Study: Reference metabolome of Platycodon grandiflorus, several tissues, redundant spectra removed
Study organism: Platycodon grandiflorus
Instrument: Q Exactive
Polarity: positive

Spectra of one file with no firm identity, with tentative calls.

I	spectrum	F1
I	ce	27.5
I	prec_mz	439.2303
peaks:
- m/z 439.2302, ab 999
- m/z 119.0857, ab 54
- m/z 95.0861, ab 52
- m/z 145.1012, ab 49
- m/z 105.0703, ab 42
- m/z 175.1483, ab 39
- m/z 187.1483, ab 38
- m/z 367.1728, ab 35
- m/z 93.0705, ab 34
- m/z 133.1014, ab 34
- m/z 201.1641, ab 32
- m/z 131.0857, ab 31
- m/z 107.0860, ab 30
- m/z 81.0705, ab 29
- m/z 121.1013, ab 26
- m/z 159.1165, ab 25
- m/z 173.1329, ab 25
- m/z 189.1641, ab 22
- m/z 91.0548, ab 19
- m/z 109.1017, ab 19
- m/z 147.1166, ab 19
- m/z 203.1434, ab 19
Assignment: Tentative composition C21H36NaO8+.

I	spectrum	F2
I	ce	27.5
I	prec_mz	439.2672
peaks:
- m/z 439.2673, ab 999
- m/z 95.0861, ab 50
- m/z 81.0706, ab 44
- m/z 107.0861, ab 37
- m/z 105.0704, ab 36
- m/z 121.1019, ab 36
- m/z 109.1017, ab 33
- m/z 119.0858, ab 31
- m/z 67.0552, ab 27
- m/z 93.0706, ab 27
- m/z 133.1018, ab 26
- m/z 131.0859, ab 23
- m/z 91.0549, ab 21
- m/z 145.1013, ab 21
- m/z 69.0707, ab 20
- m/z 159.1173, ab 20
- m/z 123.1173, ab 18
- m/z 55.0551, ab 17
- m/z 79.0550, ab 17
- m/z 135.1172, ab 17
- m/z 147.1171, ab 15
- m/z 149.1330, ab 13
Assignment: Small ions: 121.1019 C9H13+, 119.0858 C9H11+, 109.1017 C8H13+, 107.0861 C8H11+, 105.0704 C8H9+, 95.0861 C7H11+, 93.0706 C7H9+, 81.0706 C6H9+. Candidate ion formulas, none certain: C28H39O2S+, score 0.60; C22H40NaO7+, score 0.11.

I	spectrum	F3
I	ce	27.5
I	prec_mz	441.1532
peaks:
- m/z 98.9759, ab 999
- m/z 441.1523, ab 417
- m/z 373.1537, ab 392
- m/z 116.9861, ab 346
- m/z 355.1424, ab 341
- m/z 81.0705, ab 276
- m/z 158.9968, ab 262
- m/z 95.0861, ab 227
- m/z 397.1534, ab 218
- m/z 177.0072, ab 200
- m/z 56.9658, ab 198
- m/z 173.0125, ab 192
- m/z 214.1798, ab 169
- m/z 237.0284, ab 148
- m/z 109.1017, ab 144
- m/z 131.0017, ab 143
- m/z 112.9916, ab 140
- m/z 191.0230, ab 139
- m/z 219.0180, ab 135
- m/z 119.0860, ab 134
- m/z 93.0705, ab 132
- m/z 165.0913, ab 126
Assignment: Small ions: 119.0860 C9H11+, 109.1017 C8H13+, 95.0861 C7H11+, 93.0705 C7H9+, 81.0705 C6H9+.

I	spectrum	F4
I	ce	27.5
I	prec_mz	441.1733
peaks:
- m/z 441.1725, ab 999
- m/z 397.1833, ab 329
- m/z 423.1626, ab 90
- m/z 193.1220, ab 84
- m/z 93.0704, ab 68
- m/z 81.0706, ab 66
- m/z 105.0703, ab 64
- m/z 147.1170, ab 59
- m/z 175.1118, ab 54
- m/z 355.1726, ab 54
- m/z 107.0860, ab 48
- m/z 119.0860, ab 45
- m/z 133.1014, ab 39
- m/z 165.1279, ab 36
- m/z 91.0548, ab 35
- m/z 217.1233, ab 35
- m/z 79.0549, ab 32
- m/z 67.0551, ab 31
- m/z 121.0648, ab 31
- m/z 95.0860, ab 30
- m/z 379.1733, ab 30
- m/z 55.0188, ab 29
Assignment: Precursor loses H2O to 423.1626, CO2 to 397.1833, C3H2O3 to 355.1726. Ion C19H30NaO10+, likely [M+Na]+ of C19H30O10; structure open.

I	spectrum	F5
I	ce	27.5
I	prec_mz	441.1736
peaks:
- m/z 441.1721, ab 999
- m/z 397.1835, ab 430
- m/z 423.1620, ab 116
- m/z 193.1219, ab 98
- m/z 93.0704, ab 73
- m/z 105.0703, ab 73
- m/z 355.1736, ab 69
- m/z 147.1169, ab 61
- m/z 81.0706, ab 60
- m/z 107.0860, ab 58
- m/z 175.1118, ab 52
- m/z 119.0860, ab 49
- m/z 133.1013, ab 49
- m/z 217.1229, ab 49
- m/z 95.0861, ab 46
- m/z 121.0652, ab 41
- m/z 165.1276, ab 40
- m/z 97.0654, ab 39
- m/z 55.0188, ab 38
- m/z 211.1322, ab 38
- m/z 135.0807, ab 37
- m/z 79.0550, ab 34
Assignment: Precursor loses CO2 to 397.1835, C3H2O3 to 355.1736. Ion C19H30NaO10+, likely [M+Na]+ of C19H30O10; structure open.

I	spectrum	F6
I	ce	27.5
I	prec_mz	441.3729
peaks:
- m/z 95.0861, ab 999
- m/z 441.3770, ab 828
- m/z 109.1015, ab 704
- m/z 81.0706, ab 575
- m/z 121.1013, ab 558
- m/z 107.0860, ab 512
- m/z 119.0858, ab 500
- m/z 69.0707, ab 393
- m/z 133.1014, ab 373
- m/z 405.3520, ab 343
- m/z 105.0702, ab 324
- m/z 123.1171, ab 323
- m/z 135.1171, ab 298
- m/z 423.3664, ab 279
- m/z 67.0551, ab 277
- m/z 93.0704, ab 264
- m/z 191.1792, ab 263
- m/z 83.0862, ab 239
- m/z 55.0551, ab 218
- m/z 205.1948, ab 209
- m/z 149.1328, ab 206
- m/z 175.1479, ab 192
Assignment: Precursor loses 2 H2O to 405.3520. Small ions: 133.1014 C10H13+, 121.1013 C9H13+, 119.0858 C9H11+, 109.1015 C8H13+, 107.0860 C8H11+, 105.0702 C8H9+, 95.0861 C7H11+, 81.0706 C6H9+. Candidate ion formulas, none certain: C30H49O2+, score 0.75.

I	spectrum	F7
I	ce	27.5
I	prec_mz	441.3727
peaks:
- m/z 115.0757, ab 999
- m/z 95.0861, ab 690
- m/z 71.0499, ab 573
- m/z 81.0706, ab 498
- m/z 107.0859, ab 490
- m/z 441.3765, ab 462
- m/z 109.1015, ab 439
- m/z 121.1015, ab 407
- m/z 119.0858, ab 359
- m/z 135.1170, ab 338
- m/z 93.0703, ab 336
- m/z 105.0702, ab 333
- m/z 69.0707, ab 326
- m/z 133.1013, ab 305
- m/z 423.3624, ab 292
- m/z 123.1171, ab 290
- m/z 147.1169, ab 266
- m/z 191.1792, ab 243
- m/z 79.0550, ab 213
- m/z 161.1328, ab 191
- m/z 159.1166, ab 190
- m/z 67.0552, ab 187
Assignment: Precursor loses H2O to 423.3624. Ion C30H49O2+, likely [M+H]+ of C30H48O2; structure open. Class: Prenol lipids.

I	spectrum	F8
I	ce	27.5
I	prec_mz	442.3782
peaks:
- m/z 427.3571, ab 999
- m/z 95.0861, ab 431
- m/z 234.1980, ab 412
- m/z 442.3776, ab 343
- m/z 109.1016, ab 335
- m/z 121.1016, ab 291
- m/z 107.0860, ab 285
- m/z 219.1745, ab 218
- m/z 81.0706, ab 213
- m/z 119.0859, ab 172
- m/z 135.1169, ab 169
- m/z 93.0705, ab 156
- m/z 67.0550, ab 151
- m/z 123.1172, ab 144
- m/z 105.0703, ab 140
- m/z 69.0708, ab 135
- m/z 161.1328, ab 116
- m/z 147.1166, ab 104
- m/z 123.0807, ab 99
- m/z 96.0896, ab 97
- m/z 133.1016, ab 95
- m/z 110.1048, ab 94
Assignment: Small ions: 135.1169 C10H15+, 121.1016 C9H13+, 119.0859 C9H11+, 109.1016 C8H13+, 107.0860 C8H11+, 95.0861 C7H11+, 93.0705 C7H9+, 81.0706 C6H9+.

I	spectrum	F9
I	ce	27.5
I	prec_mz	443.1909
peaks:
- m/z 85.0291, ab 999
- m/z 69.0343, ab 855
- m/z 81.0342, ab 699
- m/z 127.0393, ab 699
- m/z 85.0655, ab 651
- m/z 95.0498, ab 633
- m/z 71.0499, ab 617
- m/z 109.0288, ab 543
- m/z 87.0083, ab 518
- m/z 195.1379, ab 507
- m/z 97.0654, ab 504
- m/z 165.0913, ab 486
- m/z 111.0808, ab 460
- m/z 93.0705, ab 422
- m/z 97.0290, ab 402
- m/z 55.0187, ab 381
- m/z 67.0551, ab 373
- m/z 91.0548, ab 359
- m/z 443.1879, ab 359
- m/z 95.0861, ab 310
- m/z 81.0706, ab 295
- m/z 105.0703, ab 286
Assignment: Ion C21H31O10+, likely [M+H]+ of C21H30O10; structure open.

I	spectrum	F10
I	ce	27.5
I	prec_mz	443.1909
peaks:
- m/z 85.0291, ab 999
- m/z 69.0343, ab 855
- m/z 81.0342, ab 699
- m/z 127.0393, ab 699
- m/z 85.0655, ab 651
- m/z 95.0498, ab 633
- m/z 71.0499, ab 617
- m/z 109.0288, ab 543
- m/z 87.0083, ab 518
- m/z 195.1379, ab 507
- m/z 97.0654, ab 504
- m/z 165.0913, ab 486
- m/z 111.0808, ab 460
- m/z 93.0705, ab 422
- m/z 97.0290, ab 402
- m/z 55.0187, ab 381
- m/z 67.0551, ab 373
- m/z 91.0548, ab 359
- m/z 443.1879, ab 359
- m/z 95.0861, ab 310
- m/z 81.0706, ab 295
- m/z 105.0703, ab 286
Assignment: Ion C21H31O10+, likely [M+H]+ of C21H30O10; structure open.

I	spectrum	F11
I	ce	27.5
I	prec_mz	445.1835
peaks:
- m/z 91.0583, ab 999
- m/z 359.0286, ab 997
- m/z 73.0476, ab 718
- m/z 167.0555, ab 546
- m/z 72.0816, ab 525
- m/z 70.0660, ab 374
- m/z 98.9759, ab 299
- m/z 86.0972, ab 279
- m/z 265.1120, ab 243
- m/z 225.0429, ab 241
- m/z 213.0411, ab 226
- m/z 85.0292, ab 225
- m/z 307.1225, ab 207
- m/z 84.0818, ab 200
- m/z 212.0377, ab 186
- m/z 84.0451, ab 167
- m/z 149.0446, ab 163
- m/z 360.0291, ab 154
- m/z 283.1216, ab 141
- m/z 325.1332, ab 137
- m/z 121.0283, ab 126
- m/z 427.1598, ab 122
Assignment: Small ions: 149.0446 C5H9O5+, 121.0283 C7H5O2+, 84.0451 C4H6NO+. Often a marker: 84.0451 (glutamate or glutamine fragment); isomers are possible.

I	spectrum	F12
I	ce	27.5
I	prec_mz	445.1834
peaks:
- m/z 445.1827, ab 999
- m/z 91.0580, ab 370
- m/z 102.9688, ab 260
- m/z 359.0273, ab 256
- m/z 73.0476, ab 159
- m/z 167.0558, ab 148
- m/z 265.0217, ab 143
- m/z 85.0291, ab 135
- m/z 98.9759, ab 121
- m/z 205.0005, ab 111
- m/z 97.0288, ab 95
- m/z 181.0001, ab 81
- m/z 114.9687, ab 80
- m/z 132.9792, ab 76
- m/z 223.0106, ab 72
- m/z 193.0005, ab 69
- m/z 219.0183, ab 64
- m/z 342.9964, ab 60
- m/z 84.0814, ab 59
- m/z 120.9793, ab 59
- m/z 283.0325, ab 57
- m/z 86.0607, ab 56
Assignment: Small ions: 97.0288 C5H5O2+, 86.0607 C4H8NO+, 85.0291 C4H5O2+, 84.0814 C5H10N+. Often a marker: 84.0814 (lysine or pipecolate immonium); isomers are possible.

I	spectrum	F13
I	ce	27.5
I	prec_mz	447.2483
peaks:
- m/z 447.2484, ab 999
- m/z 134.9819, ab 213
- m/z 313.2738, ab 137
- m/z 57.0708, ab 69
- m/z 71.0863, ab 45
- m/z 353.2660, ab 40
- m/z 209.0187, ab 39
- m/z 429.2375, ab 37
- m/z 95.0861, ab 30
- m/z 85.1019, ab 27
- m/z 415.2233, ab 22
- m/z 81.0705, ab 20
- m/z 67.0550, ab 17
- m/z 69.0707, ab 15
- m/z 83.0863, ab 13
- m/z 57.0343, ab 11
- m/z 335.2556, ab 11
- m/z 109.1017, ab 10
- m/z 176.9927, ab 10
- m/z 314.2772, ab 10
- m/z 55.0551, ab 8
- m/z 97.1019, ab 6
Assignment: Precursor loses H2O to 429.2375, CH4O to 415.2233. Tentatively CCCCCCCCCCCCCCCC(=O)OCC(O)COP(=O)(O)OC or a related isomer (C20H41O7P, [M+Na]+). Class: Glycerophospholipids.
Chance of each structure for C20H41O7P [M+Na]+: CCCCCCCCCCCCCCCC(=O)OCC(O)COP(=O)(O)OC (0.55) | CCCCCCCCCCCCCCCC(=O)OC(CO)COP(=O)(O)OC (in silico) (0.05) | something else (0.40)

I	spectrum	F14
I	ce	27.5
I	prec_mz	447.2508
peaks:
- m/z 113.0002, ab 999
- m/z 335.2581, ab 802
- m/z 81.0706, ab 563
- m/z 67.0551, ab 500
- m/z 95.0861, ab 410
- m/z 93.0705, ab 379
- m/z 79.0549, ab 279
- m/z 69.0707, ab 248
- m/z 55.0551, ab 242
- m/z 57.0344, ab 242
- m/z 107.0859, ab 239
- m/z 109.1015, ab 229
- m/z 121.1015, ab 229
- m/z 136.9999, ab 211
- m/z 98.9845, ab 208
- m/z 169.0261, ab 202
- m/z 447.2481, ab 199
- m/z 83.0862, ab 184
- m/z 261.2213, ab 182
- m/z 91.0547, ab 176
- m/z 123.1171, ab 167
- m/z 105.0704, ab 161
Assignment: Tentative composition C22H40O7P+.
Chance of each structure for C22H39O7P [M+H]+: CCC=CCC=CCC=CCCCCCCCC(=O)OCC(O)COP(=O)(O)OC (in silico) (0.17) | something else (0.83)

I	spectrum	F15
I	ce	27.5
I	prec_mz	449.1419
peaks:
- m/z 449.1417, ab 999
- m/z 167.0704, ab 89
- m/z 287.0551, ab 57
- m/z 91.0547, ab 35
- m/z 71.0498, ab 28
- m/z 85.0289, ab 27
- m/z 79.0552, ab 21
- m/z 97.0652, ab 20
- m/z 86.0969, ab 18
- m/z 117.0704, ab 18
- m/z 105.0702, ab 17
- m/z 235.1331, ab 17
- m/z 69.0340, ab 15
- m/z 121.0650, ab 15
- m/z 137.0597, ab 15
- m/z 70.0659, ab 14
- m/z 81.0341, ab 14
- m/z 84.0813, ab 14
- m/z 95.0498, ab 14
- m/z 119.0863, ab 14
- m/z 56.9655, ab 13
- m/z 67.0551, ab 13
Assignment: Small ions: 117.0704 C9H9+, 105.0702 C8H9+, 97.0652 C6H9O+, 91.0547 C7H7+, 86.0969 C5H12N+, 85.0289 C4H5O2+, 71.0498 C4H7O+, 69.0340 C4H5O+. Often a marker: 91.0547 (benzyl or tropylium), 86.0969 (leucine or isoleucine immonium); isomers are possible.
